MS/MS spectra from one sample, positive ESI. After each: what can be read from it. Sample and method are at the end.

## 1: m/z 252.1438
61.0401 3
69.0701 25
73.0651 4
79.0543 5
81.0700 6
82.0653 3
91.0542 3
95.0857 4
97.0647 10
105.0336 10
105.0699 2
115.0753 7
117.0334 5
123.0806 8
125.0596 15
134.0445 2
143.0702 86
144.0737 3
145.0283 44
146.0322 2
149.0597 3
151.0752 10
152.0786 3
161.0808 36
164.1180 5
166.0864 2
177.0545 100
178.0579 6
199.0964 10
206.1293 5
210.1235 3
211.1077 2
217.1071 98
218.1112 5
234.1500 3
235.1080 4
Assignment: Ion C10H22NO6+, likely [M+NH4]+ of C10H18O6; structure open. Estimated probability 1.00. Retention 1.9 min.
Peak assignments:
m/z 69.0701 C5H9+
m/z 79.0543 C6H7+
m/z 81.0700 C6H9+
m/z 97.0647 C6H9O+
m/z 105.0336 C7H5O+
m/z 115.0753 C6H11O2+
m/z 117.0334 C8H5O+
m/z 123.0806 C8H11O+
m/z 125.0596 C7H9O2+
m/z 143.0702 C7H11O3+
m/z 151.0752 C9H11O2+
m/z 161.0808 C7H13O4+ (loss of C3H9NO2)
m/z 199.0964 C10H15O4+ (loss of 2 H2O + NH3)
m/z 217.1071 C10H17O5+ (loss of H2O + NH3)
Ranked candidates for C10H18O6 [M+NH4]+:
7-(2,3-dihydroxypropoxy)-7-oxoheptanoic acid, O=C(O)CCCCCC(=O)OCC(O)CO (in silico), p=7%
O=C(O)CCCCCC(=O)OC(CO)CO (in silico), p=3%
none of these, p=90%

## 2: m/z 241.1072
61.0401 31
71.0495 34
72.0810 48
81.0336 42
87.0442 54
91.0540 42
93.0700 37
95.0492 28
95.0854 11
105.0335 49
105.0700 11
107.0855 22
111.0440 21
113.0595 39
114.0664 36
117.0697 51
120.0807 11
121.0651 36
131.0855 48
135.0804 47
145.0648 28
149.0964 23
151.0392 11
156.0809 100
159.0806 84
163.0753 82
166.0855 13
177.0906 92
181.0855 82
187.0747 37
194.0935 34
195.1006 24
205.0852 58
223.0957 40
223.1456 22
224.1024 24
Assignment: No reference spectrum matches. Formula: undetermined. Precursor loses H2O to 223.0957, 2 H2O to 205.0852, C2H4O2 to 181.0855, CH2O2 + H2O to 177.0906. By mass alone: 156.0809 C11H10N+, 149.0964 C10H13O+, 135.0804 C9H11O+, 131.0855 C10H11+, 121.0651 C8H9O+, 120.0807 C8H10N+, 117.0697 C9H9+, 111.0440 C6H7O2+, 107.0855 C8H11+, 105.0700 C8H9+, 95.0854 C7H11+, 95.0492 C6H7O+, 93.0700 C7H9+, 91.0540 C7H7+, 87.0442 C4H7O2+, 81.0336 C5H5O+, 72.0810 C4H10N+, 71.0495 C4H7O+. Commonly read as 91.0540 (benzyl or tropylium), though other structures fit. Retention 2.0 min.

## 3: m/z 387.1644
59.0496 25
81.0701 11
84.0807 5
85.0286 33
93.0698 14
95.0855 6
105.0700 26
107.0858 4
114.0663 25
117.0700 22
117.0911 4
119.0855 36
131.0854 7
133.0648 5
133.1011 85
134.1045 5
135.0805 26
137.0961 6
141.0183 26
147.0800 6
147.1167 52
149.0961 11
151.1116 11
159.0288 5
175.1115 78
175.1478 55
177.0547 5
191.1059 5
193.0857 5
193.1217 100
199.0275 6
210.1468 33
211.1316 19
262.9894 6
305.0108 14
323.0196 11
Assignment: Ion formula probably C16H28NaO9+. Another ion of the same compound would help confirm this. Estimated probability 0.51. Retention 2.1 min.
Peak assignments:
m/z 59.0496 C3H7O+
m/z 81.0701 C6H9+
m/z 85.0286 C4H5O2+
m/z 93.0698 C7H9+
m/z 95.0855 C7H11+
m/z 105.0700 C8H9+
m/z 107.0858 C8H11+
m/z 117.0700 C9H9+
m/z 117.0911 C6H13O2+
m/z 119.0855 C9H11+
m/z 131.0854 C10H11+
m/z 133.0648 C9H9O+
m/z 133.1011 C10H13+
m/z 135.0805 C9H11O+
m/z 137.0961 C9H13O+
m/z 141.0183 C6H5O4+
m/z 147.0800 C10H11O+
m/z 147.1167 C11H15+
m/z 149.0961 C10H13O+
m/z 151.1116 C10H15O+
m/z 159.0288 C6H7O5+
m/z 175.1115 C12H15O+
m/z 175.1478 C13H19+
m/z 177.0547 C10H9O3+
m/z 191.1059 C12H15O2+
m/z 193.0857 C11H13O3+
m/z 193.1217 C12H17O2+

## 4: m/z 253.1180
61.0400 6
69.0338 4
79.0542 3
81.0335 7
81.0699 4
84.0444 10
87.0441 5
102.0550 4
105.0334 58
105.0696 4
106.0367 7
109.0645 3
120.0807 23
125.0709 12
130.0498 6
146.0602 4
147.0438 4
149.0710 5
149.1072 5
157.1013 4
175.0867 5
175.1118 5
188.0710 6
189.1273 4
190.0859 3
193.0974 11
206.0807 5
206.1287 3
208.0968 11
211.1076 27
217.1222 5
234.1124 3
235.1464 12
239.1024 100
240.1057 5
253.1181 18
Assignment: Ion C12H17N2O4+, likely [M+H]+ of C12H16N2O4; structure open. Estimated probability 0.71. Retention 2.1 min.
Peak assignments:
m/z 69.0338 C4H5O+
m/z 81.0335 C5H5O+
m/z 81.0699 C6H9+
m/z 84.0444 C4H6NO+
m/z 87.0441 C4H7O2+
m/z 105.0334 C7H5O+
m/z 120.0807 C8H10N+
m/z 125.0709 C6H9N2O+
m/z 130.0498 C5H8NO3+
m/z 147.0438 C9H7O2+
m/z 149.0710 C8H9N2O+
m/z 149.1072 C9H13N2+
m/z 175.0867 C10H11N2O+ (loss of C2H6O3)
m/z 188.0710 C11H10NO2+ (loss of CH7NO2)
m/z 193.0974 C10H13N2O2+ (loss of C2H4O2)
m/z 206.0807 C11H12NO3+ (loss of CH5NO)
m/z 208.0968 C11H14NO3+ (loss of CH3NO)
m/z 211.1076 C10H15N2O3+ (loss of C2H2O)
m/z 239.1024 C11H15N2O4+ (loss of CH2)
m/z 253.1181 C12H17N2O4+ (precursor)

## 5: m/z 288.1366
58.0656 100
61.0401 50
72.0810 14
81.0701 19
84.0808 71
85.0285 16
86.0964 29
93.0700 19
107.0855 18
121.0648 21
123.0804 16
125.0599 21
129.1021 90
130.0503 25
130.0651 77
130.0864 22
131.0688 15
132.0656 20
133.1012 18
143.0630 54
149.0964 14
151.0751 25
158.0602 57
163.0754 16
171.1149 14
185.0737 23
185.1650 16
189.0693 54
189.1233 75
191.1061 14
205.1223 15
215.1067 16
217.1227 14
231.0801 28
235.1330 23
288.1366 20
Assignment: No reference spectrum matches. Tentative formulas, best first: C12H22N3O3S+ (96% of fragment height). By mass alone: 149.0964 C10H13O+, 133.1012 C10H13+, 132.0656 C5H10NO3+, 130.0864 C6H12NO2+, 130.0651 C9H8N+, 130.0503 C5H8NO3+, 129.1021 C6H13N2O+, 125.0599 C7H9O2+, 123.0804 C8H11O+, 121.0648 C8H9O+, 107.0855 C8H11+, 93.0700 C7H9+, 86.0964 C5H12N+, 85.0285 C4H5O2+, 84.0808 C5H10N+, 81.0701 C6H9+, 72.0810 C4H10N+, 58.0656 C3H8N+. Commonly read as 130.0651 (indole methylene), 86.0964 (leucine or isoleucine immonium), 84.0808 (lysine or pipecolate immonium), though other structures fit. Retention 2.3 min.

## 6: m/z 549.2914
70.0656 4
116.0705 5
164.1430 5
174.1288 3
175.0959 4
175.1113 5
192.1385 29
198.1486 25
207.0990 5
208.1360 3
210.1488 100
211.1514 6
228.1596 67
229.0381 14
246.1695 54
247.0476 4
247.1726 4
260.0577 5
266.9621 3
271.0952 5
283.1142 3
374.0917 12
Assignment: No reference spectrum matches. Formula: undetermined. By mass alone: 164.1430 C11H18N+, 116.0705 C5H10NO2+. Retention 2.3 min.

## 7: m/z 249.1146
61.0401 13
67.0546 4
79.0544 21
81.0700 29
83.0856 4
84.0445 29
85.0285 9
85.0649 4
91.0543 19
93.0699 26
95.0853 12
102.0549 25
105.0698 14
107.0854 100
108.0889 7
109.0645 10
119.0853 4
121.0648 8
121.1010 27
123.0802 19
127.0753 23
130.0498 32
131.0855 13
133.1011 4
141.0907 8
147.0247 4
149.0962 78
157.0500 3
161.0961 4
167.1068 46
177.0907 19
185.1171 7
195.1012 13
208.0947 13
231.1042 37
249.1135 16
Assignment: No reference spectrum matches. Formula: undetermined. Precursor loses H2O to 231.1042. By mass alone: 131.0855 C10H11+, 127.0753 C7H11O2+, 121.1010 C9H13+, 107.0854 C8H11+, 105.0698 C8H9+, 95.0853 C7H11+, 93.0699 C7H9+, 91.0543 C7H7+, 85.0285 C4H5O2+, 81.0700 C6H9+, 79.0544 C6H7+. Commonly read as 91.0543 (benzyl or tropylium), though other structures fit. Retention 2.3 min.

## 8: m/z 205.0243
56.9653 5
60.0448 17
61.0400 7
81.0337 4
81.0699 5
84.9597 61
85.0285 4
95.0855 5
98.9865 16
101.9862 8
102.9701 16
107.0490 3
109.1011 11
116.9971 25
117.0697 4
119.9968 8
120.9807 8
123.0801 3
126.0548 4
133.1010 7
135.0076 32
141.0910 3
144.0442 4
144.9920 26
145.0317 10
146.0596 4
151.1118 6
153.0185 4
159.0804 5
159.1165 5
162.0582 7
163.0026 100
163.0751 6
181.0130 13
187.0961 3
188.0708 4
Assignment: Likely calcium adduct ion: CaC3H9N4O4+. Estimated probability 0.82. Retention 2.4 min.

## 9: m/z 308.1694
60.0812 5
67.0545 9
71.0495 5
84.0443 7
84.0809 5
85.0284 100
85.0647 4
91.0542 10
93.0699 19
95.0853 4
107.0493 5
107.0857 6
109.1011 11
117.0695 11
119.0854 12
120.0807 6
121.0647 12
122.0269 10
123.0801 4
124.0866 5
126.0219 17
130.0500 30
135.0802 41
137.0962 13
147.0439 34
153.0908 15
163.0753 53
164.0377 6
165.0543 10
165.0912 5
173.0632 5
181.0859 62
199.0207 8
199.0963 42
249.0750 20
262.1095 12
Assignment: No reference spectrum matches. Tentative formulas, best first: C13H26NO7+ (84% of fragment height). Under C13H26NO7+: fragment formulas: 199.0963 C10H15O4+, 181.0859 C10H13O3+, 165.0912 C10H13O2+, 165.0543 C9H9O3+, 163.0753 C10H11O2+, 153.0908 C9H13O2+, 147.0439 C9H7O2+, 137.0962 C9H13O+, 135.0802 C9H11O+, 123.0801 C8H11O+, 121.0647 C8H9O+, 119.0854 C9H11+, 117.0695 C9H9+, 109.1011 C8H13+, 107.0857 C8H11+, 107.0493 C7H7O+, 95.0853 C7H11+, 93.0699 C7H9+, 91.0542 C7H7+, 85.0647 C5H9O+, 85.0284 C4H5O2+, 71.0495 C4H7O+, 67.0545 C5H7+. Retention 2.4 min.

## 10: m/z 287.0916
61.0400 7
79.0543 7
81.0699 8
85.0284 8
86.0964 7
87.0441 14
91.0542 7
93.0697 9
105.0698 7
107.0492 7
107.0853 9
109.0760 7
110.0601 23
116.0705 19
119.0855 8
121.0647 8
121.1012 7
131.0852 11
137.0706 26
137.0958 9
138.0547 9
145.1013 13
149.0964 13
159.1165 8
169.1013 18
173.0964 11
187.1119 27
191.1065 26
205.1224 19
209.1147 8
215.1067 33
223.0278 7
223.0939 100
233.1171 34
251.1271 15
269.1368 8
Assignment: Ion formula probably C16H15O5+. Another ion of the same compound would help confirm this. Some main peaks are unassigned, so the spectrum may be mixed. Retention 2.6 min.

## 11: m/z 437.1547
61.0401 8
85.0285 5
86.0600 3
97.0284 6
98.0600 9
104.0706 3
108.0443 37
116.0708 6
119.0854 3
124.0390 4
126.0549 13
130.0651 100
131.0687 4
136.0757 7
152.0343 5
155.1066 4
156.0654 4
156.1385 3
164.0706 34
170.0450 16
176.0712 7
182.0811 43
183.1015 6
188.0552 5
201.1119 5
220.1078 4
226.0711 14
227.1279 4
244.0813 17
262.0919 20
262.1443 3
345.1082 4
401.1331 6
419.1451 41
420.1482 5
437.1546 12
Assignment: Ion formula probably C20H25N2O9+. Class: Carboxylic acids and derivatives. Estimated probability 0.83. Retention 2.7 min.
Peak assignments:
m/z 85.0285 C4H5O2+
m/z 97.0284 C5H5O2+
m/z 98.0600 C5H8NO+
m/z 108.0443 C6H6NO+
m/z 116.0708 C5H10NO2+
m/z 126.0549 C6H8NO2+
m/z 130.0651 C9H8N+
m/z 136.0757 C8H10NO+
m/z 152.0343 C7H6NO3+
m/z 164.0706 C9H10NO2+
m/z 170.0450 C7H8NO4+
m/z 176.0712 C10H10NO2+
m/z 182.0811 C9H12NO3+
m/z 183.1015 C10H15O3+
m/z 188.0552 C7H10NO5+
m/z 201.1119 C10H17O4+
m/z 226.0711 C10H12NO5+
m/z 244.0813 C10H14NO6+
m/z 262.0919 C10H16NO7+
m/z 345.1082 C17H17N2O6+ (loss of C3H8O3)
m/z 401.1331 C20H21N2O7+ (loss of 2 H2O)
m/z 419.1451 C20H23N2O8+ (loss of H2O)
m/z 437.1546 C20H25N2O9+ (precursor)

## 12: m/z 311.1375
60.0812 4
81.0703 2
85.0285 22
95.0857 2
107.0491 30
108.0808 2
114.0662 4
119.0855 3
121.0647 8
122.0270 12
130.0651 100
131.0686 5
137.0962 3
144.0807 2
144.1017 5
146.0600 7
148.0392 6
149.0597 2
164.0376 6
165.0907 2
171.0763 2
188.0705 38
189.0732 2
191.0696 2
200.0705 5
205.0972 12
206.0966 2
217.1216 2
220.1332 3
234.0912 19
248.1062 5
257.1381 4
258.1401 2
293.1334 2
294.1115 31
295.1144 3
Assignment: [M+H]+ of C18H18N2O3; a weak lead is O=C(O)C(Cc1c[nH]c2ccccc12)NCc1ccc(O)cc1 or something close to it. Estimated probability 0.51. Retention 2.7 min.
Peak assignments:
m/z 60.0812 C3H10N+
m/z 85.0285 C4H5O2+
m/z 107.0491 C7H7O+
m/z 121.0647 C8H9O+
m/z 130.0651 C9H8N+
m/z 146.0600 C9H8NO+
m/z 148.0392 C8H6NO2+
m/z 188.0705 C11H10NO2+
m/z 200.0705 C12H10NO2+
m/z 205.0972 C11H13N2O2+
m/z 234.0912 C16H12NO+ (loss of C2H7NO2)
m/z 248.1062 C17H14NO+ (loss of CH5NO2)
m/z 294.1115 C18H16NO3+ (loss of NH3)
Ranked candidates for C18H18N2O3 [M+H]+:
O=C(O)C(Cc1c[nH]c2ccccc12)NCc1ccc(O)cc1, p=31%
none of these, p=69%

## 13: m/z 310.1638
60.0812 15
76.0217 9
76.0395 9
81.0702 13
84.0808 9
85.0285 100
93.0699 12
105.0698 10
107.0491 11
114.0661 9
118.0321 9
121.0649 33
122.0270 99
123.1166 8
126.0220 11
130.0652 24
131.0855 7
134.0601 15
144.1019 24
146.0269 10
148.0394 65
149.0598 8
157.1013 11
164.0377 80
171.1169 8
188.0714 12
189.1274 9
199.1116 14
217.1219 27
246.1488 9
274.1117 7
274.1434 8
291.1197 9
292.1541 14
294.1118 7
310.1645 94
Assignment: Ion formula probably C16H24NO5+. A better scan would help confirm this. Estimated probability 0.85. Retention 2.7 min.
Peak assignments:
m/z 60.0812 C3H10N+
m/z 76.0395 C2H6NO2+
m/z 81.0702 C6H9+
m/z 84.0808 C5H10N+
m/z 85.0285 C4H5O2+
m/z 93.0699 C7H9+
m/z 105.0698 C8H9+
m/z 107.0491 C7H7O+
m/z 121.0649 C8H9O+
m/z 123.1166 C9H15+
m/z 130.0652 C9H8N+
m/z 131.0855 C10H11+
m/z 134.0601 C8H8NO+
m/z 144.1019 C7H14NO2+
m/z 148.0394 C8H6NO2+
m/z 149.0598 C9H9O2+
m/z 157.1013 C12H13+
m/z 171.1169 C13H15+
m/z 189.1274 C13H17O+
m/z 199.1116 C14H15O+
m/z 217.1219 C14H17O2+ (loss of C2H7NO3)
m/z 246.1488 C15H20NO2+ (loss of CH2O2 + H2O)
m/z 274.1434 C16H20NO3+ (loss of 2 H2O)
m/z 292.1541 C16H22NO4+ (loss of H2O)
m/z 310.1645 C16H24NO5+ (precursor)

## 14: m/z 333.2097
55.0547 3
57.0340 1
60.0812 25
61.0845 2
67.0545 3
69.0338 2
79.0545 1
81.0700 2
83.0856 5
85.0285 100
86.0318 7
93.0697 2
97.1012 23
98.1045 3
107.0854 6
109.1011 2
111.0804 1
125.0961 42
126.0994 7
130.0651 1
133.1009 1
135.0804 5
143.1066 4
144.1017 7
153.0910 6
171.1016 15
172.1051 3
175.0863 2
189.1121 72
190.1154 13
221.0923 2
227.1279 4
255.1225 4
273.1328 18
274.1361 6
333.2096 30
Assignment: Tentatively the lipid CAR 9:1;O2 (C16H29NO6, [M+H]+). The selected precursor is its M+1 isotope peak. Estimated probability 0.62. Retention 2.8 min.

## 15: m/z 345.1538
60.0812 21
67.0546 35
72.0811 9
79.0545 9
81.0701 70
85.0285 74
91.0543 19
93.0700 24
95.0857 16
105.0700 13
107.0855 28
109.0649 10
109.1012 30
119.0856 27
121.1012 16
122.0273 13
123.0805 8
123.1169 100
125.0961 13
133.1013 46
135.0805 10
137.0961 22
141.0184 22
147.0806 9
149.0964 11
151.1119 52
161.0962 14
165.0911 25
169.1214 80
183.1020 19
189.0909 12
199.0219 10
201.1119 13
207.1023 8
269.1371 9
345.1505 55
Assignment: Ion formula probably C14H26NaO8+. Estimated probability 0.77. Retention 2.8 min.
Peak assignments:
m/z 67.0546 C5H7+
m/z 79.0545 C6H7+
m/z 81.0701 C6H9+
m/z 85.0285 C4H5O2+
m/z 91.0543 C7H7+
m/z 93.0700 C7H9+
m/z 95.0857 C7H11+
m/z 105.0700 C8H9+
m/z 107.0855 C8H11+
m/z 109.0649 C7H9O+
m/z 109.1012 C8H13+
m/z 119.0856 C9H11+
m/z 121.1012 C9H13+
m/z 123.0805 C8H11O+
m/z 123.1169 C9H15+
m/z 125.0961 C8H13O+
m/z 133.1013 C10H13+
m/z 135.0805 C9H11O+
m/z 137.0961 C9H13O+
m/z 141.0184 C6H5O4+
m/z 147.0806 C10H11O+
m/z 149.0964 C10H13O+
m/z 151.1119 C10H15O+
m/z 161.0962 C11H13O+
m/z 165.0911 C10H13O2+
m/z 169.1214 C10H17O2+
m/z 183.1020 C10H15O3+
m/z 189.0909 C12H13O2+
m/z 199.0219 C6H8NaO6+
m/z 201.1119 C10H17O4+
m/z 207.1023 C12H15O3+
m/z 345.1505 C14H26NaO8+ (precursor)

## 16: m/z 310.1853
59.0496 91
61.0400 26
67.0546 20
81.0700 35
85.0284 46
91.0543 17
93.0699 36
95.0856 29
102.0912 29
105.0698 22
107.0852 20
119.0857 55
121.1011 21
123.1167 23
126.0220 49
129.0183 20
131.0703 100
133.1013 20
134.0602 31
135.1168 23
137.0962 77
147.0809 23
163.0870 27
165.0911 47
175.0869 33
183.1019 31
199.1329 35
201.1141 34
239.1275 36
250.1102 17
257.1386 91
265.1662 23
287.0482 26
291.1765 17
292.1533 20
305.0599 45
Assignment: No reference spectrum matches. Tentative formulas, best first: C13H28NO7+ (77% of fragment height). By mass alone: 137.0962 C9H13O+, 135.1168 C10H15+, 133.1013 C10H13+, 131.0703 C6H11O3+, 123.1167 C9H15+, 121.1011 C9H13+, 119.0857 C9H11+, 107.0852 C8H11+, 105.0698 C8H9+, 102.0912 C5H12NO+, 95.0856 C7H11+, 93.0699 C7H9+, 91.0543 C7H7+, 85.0284 C4H5O2+, 81.0700 C6H9+, 67.0546 C5H7+, 59.0496 C3H7O+. Commonly read as 91.0543 (benzyl or tropylium), though other structures fit. Retention 2.8 min.

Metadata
Organism: Homo sapiens
Instrument: Q Exactive
Sample metadata: material: urine; clinical group: no diabetes, overweight; method: C18 RP-UHPLC, positive mode, Q Exactive
Study: IIN - Seed Urine Data
